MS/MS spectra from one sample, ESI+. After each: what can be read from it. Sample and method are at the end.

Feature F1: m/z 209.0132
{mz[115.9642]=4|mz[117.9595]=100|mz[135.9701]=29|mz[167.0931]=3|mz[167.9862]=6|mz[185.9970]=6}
Reads as inorganic or metal-containing ion. Estimated probability 0.80. Elutes at 8.9 min.

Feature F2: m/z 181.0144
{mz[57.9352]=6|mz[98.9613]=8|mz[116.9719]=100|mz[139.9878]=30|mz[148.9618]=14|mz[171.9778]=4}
Reads as inorganic or metal-containing ion. Estimated probability 0.80. Elutes at 9.0 min.

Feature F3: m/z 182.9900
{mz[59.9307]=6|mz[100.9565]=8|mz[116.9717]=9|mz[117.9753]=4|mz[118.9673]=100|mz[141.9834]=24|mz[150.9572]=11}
Reads as inorganic or metal-containing ion. Estimated probability 0.80. Elutes at 8.9 min.

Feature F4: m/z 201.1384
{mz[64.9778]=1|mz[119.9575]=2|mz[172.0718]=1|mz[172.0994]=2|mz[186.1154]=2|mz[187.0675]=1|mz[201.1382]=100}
The ion is C13H17N2+. A better scan would help confirm this. Elutes at 9.0 min.

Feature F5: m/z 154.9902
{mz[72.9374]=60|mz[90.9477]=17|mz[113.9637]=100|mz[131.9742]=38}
Reads as inorganic or metal-containing ion. Estimated probability 0.80. Elutes at 9.1 min.

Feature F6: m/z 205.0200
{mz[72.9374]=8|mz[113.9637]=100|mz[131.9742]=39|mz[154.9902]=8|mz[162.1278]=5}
Reads as inorganic or metal-containing ion. Estimated probability 0.80. Elutes at 9.0 min.

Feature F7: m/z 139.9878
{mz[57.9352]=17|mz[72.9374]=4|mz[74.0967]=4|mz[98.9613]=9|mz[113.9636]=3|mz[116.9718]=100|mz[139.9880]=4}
Reads as inorganic or metal-containing ion. A better scan would help confirm this. Estimated probability 0.78. Elutes at 9.1 min.

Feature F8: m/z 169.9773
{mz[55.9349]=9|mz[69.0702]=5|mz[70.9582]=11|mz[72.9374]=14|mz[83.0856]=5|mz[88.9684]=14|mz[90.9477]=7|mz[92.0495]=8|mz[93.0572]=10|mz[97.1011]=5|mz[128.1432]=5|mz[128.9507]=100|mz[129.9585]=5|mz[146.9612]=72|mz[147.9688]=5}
Reads as inorganic or metal-containing ion. Estimated probability 0.80. Elutes at 9.0 min.

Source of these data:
Mass spectrometer: Q Exactive
Method: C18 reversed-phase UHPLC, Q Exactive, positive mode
Run type: blank
Study: SEED - Rat Cecum
Accession: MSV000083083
